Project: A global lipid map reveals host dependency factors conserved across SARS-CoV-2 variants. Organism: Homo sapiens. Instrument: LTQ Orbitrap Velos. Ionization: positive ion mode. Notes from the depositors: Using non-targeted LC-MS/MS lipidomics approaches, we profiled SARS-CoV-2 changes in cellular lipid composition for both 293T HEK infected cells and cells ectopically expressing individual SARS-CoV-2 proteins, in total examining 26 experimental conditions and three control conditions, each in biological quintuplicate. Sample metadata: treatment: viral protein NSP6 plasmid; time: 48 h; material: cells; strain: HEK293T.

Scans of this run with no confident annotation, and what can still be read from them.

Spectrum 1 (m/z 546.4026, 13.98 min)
+ (up to 10%): 90.0925; 96.0990; 111.0117; 147.0803 [C10H11O+]; 160.9687; 196.0851; 238.9451; 335.2608; 363.8741; 482.4130; 486.4954; 504.8375; 529.3682; 540.0082. ++ (10 to 30%): 121.0651 [C8H9O+]; 177.1129; 209.1178 [C12H17O3+]; 403.2340 [C20H35O8+]. +++ (over 30%): 133.0865; 165.0917 [C10H13O2+]; 247.2066 [C17H27O+]; 291.2332 [C19H31O2+].
Assignment: [M+NH4]+ of C29H52O8; a weak lead is CCCCCCCCCc1ccc(OCCOCCOCCOCCOCCOCCOCCO)cc1 or something close to it.
Chance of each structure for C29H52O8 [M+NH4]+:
  CCCCCCCCCc1ccc(OCCOCCOCCOCCOCCOCCOCCO)cc1 21%
  CCCCCCC(C)(C)c1ccc(OCCOCCOCCOCCOCCOCCOCCO)cc1 17%
  something else 62%

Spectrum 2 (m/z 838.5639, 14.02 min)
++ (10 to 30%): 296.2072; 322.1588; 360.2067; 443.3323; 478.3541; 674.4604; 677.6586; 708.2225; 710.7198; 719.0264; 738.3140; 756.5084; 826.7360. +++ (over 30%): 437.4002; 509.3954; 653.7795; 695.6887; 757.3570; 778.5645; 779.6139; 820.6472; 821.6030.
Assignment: Best ion formula, uncertain: C46H81NO10P+. This scan alone may not settle the call.

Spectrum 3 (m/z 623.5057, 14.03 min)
++ (10 to 30%): 91.0545; 97.0648; 97.1016; 105.0705; 107.0861; 109.1016; 117.0702; 119.0861; 131.0861; 133.1011; 145.1010; 149.1327; 159.1167; 201.1645; 265.2526. +++ (over 30%): 93.0703; 95.0858; 121.1016; 135.1176; 184.0744; 339.2909; 623.5040.
Assignment: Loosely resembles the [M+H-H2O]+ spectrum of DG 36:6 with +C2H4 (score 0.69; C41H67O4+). Tentative formulas, best first: C41H67O4+ (85% of fragment height). If C41H67O4+: fragment formulas: 339.2909 C21H39O3+, 201.1645 C15H21+, 159.1167 C12H15+, 149.1327 C11H17+, 145.1010 C11H13+, 135.1176 C10H15+, 133.1011 C10H13+, 131.0861 C10H11+, 121.1016 C9H13+, 119.0861 C9H11+, 117.0702 C9H9+, 109.1016 C8H13+, 107.0861 C8H11+, 105.0705 C8H9+, 97.1016 C7H13+, 97.0648 C6H9O+, 95.0858 C7H11+, 93.0703 C7H9+, 91.0545 C7H7+.

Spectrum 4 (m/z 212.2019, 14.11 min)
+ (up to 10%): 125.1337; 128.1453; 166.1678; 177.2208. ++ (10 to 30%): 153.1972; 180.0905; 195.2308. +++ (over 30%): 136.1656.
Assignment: Best ion formula, uncertain: C13H26NO+. This scan alone may not settle the call. Much of the strong signal is not assigned to this ion.

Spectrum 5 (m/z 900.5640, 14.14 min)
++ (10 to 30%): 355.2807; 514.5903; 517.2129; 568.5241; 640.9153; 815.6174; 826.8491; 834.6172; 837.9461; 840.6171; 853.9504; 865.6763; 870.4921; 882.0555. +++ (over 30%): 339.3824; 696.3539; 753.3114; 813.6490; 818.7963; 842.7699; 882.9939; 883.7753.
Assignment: Best ion formula, uncertain: C47H83NO13P+. Another ion of the same compound would help confirm this. Much of the strong signal is not assigned to this ion.

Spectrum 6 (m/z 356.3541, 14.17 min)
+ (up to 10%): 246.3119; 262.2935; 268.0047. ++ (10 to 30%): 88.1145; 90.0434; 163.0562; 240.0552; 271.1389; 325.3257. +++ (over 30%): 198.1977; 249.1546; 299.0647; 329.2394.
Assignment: Best ion formula, uncertain: C22H46NO2+. Much of the strong signal is not assigned to this ion.

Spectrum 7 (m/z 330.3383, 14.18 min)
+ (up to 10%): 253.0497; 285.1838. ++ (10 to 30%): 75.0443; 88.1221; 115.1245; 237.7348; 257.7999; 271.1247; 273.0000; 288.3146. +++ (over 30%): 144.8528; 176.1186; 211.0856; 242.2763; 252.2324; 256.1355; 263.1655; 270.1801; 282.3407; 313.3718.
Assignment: Best ion formula, uncertain: C20H44NO2+. This scan alone may not settle the call. Much of the strong signal is not assigned to this ion.

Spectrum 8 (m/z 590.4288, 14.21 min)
+ (up to 10%): 131.0701 [C6H11O3+]; 133.8294; 141.0221; 191.1077 [C12H15O2+]; 197.1852; 232.0587; 243.7943; 273.2210; 408.3228; 451.2470; 471.2112; 485.3566; 517.7319. ++ (10 to 30%): 121.0653 [C8H9O+]; 147.0809 [C10H11O+]; 149.0969 [C10H13O+]; 177.1127; 209.1183 [C12H17O3+]. +++ (over 30%): 133.0865; 165.0917 [C10H13O2+]; 247.2075 [C17H27O+]; 291.2330 [C19H31O2+].
Assignment: [M+NH4]+ of C31H56O9; a weak lead is CCCCCCCCCc1ccc(OCCOCCOCCOCCOCCOCCOCCOCCO)cc1 or something close to it.
Chance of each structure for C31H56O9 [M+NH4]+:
  CCCCCCCCCc1ccc(OCCOCCOCCOCCOCCOCCOCCOCCO)cc1 33%
  CCC(C)CCC(CC)c1ccc(OCCOCCOCCOCCOCCOCCOCCOCCO)cc1 4%
  CCCCCCC(C)(C)c1ccc(OCCOCCOCCOCCOCCOCCOCCOCCO)cc1 4%
  CCCCC(CCCC)c1ccc(OCCOCCOCCOCCOCCOCCOCCOCCO)cc1 3%
  something else 56%

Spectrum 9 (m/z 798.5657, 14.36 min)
+ (up to 10%): 339.2910; 593.5170; 798.5679 [precursor]. ++ (10 to 30%): 146.9824 [C2H5NaO4P+]; 739.4913 [C39H73NaO9P+ (C3H9N lost)]. +++ (over 30%): 615.4984 [C37H68NaO5+].
Assignment: Ion C42H82NNaO9P+, likely [M+Na]+ of C42H82NO9P; structure open.

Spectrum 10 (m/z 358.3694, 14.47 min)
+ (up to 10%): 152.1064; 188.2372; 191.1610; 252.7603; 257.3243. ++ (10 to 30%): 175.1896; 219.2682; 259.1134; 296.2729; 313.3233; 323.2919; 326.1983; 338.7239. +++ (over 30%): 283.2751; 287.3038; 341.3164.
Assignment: Best ion formula, uncertain: C22H48NO2+. Much of the strong signal is not assigned to this ion.

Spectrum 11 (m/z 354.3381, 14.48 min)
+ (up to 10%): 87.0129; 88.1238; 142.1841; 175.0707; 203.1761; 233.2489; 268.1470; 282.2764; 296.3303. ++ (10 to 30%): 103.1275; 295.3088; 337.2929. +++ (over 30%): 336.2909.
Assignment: Best ion formula, uncertain: C22H44NO2+. This scan alone may not settle the call. Much of the strong signal is not assigned to this ion.

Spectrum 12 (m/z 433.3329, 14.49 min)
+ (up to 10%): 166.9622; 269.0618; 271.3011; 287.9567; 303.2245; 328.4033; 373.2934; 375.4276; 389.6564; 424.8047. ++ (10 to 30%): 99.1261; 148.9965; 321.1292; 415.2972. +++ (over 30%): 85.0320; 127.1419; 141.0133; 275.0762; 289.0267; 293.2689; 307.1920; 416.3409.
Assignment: Best ion formula, uncertain: C27H45O4+. Much of the strong signal is not assigned to this ion.

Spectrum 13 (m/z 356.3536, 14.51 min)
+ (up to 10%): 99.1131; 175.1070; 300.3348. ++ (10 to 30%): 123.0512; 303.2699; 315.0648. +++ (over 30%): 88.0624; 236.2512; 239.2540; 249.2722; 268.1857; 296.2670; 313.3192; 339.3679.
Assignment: The ion is C22H46NO2+. Much of the strong signal is not assigned to this ion.

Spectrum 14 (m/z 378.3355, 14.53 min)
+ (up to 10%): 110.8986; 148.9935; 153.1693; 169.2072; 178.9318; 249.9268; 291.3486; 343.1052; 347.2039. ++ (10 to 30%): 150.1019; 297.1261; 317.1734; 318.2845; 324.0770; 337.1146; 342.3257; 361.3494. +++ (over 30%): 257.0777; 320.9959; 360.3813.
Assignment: The ion is C22H45NNaO2+. Another ion of the same compound would help confirm this. Much of the strong signal is not assigned to this ion.

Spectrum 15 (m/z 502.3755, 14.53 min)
+ (up to 10%): 108.8722; 154.1233 [C9H16NO+]; 159.0439 [C10H7O2+]; 237.9563; 271.8686; 323.3223; 465.1823. ++ (10 to 30%): 147.0810 [C10H11O+]; 209.1180 [C12H17O3+]; 264.2701 [C18H34N+]. +++ (over 30%): 121.0654 [C8H9O+]; 133.0865; 165.0918 [C10H13O2+]; 177.1136; 247.2073 [C17H27O+]; 291.2332; 359.2069 [C18H31O7+].
Assignment: [M+NH4]+ of C27H48O7; a weak lead is CCCCCCCCCc1ccc(OCCOCCOCCOCCOCCOCCO)cc1 or something close to it.
Chance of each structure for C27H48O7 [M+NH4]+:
  CCCCCCCCCc1ccc(OCCOCCOCCOCCOCCOCCO)cc1 37%
  CCCCCCC(C)(C)c1ccc(OCCOCCOCCOCCOCCOCCO)cc1 29%
  CCC(C)CCC(CC)c1ccc(OCCOCCOCCOCCOCCOCCO)cc1 4%
  something else 30%

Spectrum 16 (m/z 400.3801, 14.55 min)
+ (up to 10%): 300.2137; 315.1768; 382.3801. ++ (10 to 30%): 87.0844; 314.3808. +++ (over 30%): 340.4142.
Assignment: The ion is C24H50NO3+. This scan alone may not settle the call. Much of the strong signal is not assigned to this ion.

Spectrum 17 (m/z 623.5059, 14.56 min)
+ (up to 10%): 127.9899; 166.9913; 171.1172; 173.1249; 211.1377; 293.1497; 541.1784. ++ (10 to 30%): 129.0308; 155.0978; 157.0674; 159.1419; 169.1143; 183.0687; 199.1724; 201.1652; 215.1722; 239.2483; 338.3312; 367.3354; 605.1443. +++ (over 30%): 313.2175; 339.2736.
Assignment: Best ion formula, uncertain: C41H67O4+. This scan alone may not settle the call. Much of the strong signal is not assigned to this ion.

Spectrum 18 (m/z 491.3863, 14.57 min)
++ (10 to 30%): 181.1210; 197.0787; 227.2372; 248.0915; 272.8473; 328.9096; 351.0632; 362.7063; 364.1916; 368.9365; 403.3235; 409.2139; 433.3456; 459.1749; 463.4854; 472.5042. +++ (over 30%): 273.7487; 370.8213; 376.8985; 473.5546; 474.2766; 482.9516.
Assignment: The ion is C29H51N2O4+. This scan alone may not settle the call. Much of the strong signal is not assigned to this ion.

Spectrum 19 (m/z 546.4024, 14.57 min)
+ (up to 10%): 116.8867; 120.9245; 149.0969 [C10H13O+]; 177.0286; 191.1063; 193.9416; 221.1382; 244.7590; 262.2541 [C18H32N+]; 271.9183; 315.1814 [C16H27O6+]; 324.0105; 330.8558; 403.2353 [C20H35O8+]. ++ (10 to 30%): 121.0652 [C8H9O+]; 147.0813 [C10H11O+]; 177.1131; 209.1189 [C12H17O3+]. +++ (over 30%): 133.0866; 165.0918 [C10H13O2+]; 247.2066 [C17H27O+]; 291.2337 [C19H31O2+].
Assignment: [M+NH4]+ of C29H52O8; a weak lead is CCCCCCCCCc1ccc(OCCOCCOCCOCCOCCOCCOCCO)cc1 or something close to it.
Chance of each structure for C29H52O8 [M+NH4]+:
  CCCCCCCCCc1ccc(OCCOCCOCCOCCOCCOCCOCCO)cc1 21%
  CCCCCCC(C)(C)c1ccc(OCCOCCOCCOCCOCCOCCOCCO)cc1 17%
  something else 62%

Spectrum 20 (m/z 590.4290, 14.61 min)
+ (up to 10%): 93.0697 [C7H9+]; 109.1119; 137.8521; 207.7912; 209.1186 [C12H17O3+]; 232.8933; 260.1531; 474.2651; 500.1938; 571.8864. ++ (10 to 30%): 121.0655 [C8H9O+]; 147.0823; 149.0976 [C10H13O+]; 177.1129. +++ (over 30%): 133.0865; 165.0919 [C10H13O2+]; 247.2069 [C17H27O+]; 291.2328 [C19H31O2+].
Assignment: [M+NH4]+ of C31H56O9; a weak lead is CCCCCCCCCc1ccc(OCCOCCOCCOCCOCCOCCOCCOCCO)cc1 or something close to it.
Chance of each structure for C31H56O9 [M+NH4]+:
  CCCCCCCCCc1ccc(OCCOCCOCCOCCOCCOCCOCCOCCO)cc1 34%
  CCC(C)CCC(CC)c1ccc(OCCOCCOCCOCCOCCOCCOCCOCCO)cc1 4%
  CCCCCCC(C)(C)c1ccc(OCCOCCOCCOCCOCCOCCOCCOCCO)cc1 4%
  CCCCC(CCCC)c1ccc(OCCOCCOCCOCCOCCOCCOCCOCCO)cc1 3%
  something else 55%

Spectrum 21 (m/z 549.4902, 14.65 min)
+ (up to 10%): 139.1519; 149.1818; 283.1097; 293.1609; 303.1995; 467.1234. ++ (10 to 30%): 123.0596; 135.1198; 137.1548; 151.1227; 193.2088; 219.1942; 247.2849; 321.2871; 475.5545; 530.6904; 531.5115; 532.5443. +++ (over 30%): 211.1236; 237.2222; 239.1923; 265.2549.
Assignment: The ion is C35H65O4+. Much of the strong signal is not assigned to this ion.

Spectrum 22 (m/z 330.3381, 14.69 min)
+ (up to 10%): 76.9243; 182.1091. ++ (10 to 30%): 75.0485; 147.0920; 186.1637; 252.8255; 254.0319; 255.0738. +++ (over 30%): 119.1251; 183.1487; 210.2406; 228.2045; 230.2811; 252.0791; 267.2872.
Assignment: Best ion formula, uncertain: C20H44NO2+. Much of the strong signal is not assigned to this ion.
